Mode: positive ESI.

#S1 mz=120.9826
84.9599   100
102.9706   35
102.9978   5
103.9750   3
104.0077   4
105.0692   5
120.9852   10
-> Reads as inorganic or metal-containing ion. A better scan would help confirm this. Confidence 0.62. RT = 5.2 min

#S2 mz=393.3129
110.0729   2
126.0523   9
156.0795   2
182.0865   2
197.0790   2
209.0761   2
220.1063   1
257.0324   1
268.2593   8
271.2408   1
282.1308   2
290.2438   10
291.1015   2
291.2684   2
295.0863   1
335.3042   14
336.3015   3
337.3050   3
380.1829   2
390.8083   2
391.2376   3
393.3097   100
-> [M+Na]+ of C21H42N2O3; a weak lead is Myristamidopropyl betaine, CCCCCCCCCCCCCC(=O)NCCC[N+](C)(C)CC(=O)[O-] or something close to it. Likely class: Carboxylic acids and derivatives. A better scan would help confirm this. Confidence 0.69. RT = 5.3 min.
Peak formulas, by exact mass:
126.0523 C4H9NNaO2+
290.2438 C17H33NNaO+
337.3050 C20H42NaO2+ (loss of CN2O)
393.3097 C21H42N2NaO3+ precursor
Ranked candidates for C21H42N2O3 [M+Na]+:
Myristamidopropyl betaine, CCCCCCCCCCCCCC(=O)NCCC[N+](C)(C)CC(=O)[O-] (69%)
none of these (31%)

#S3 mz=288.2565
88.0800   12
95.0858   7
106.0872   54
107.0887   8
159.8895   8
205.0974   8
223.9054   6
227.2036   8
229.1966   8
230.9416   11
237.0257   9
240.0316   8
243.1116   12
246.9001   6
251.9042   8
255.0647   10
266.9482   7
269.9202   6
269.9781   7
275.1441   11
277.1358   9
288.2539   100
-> Tentative composition C16H34NO3+. A better scan would help confirm this. RT = 5.3 min

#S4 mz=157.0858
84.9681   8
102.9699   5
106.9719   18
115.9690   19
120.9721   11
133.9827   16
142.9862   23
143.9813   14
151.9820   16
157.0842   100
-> Reads as inorganic or metal-containing ion. A better scan would help confirm this. Confidence 0.52. RT = 5.4 min

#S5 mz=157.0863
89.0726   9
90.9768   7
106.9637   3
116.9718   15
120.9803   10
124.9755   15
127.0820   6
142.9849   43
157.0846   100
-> Reads as inorganic or metal-containing ion. A better scan would help confirm this. Confidence 0.67. RT = 5.4 min

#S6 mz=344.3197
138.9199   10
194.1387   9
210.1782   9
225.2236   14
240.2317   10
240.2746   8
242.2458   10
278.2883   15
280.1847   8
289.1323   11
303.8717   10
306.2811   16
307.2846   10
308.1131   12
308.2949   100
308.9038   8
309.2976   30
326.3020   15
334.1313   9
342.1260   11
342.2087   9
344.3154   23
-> Tentative composition C20H42NO3+. Confidence 0.66. RT = 5.4 min.
Peak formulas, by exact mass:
225.2236 C15H29O+
240.2317 C15H30NO+
242.2458 C15H32NO+
308.2949 C20H38NO+ (loss of 2 H2O)
326.3020 C20H40NO2+ (loss of H2O)
344.3154 C20H42NO3+ precursor

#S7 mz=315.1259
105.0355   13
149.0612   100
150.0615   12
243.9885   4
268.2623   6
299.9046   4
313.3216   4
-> [M+H]+ of C18H18O5, probably Diethylene glycol dibenzoate, O=C(OCCOCCOC(=O)c1ccccc1)c1ccccc1. A better scan would help confirm this. Confidence 0.79. RT = 5.4 min.
Peak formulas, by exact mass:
149.0612 C9H9O2+ (piece *CCOC(=O)c1ccccc1)
Ranked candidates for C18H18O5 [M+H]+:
Diethylene glycol dibenzoate, O=C(OCCOCCOC(=O)c1ccccc1)c1ccccc1 (79%)
none of these (21%)

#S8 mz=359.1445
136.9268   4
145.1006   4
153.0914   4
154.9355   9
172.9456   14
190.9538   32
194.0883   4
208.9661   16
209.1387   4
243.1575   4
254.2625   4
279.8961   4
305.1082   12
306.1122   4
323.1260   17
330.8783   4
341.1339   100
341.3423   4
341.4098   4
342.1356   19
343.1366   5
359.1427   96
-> Losses from the precursor: H2O to 341.1339, 2 H2O to 323.1260. RT = 5.4 min

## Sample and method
Source: Homo sapiens
Mass spectrometer: maXis
Sample: method: C18 reverse phase, ESI positive, maXis; material: facial skin swab; clinical group: healthy; extract: ethanol-water 1:1
Data set: Shiseido skin samples
Tags: skin, beauty products
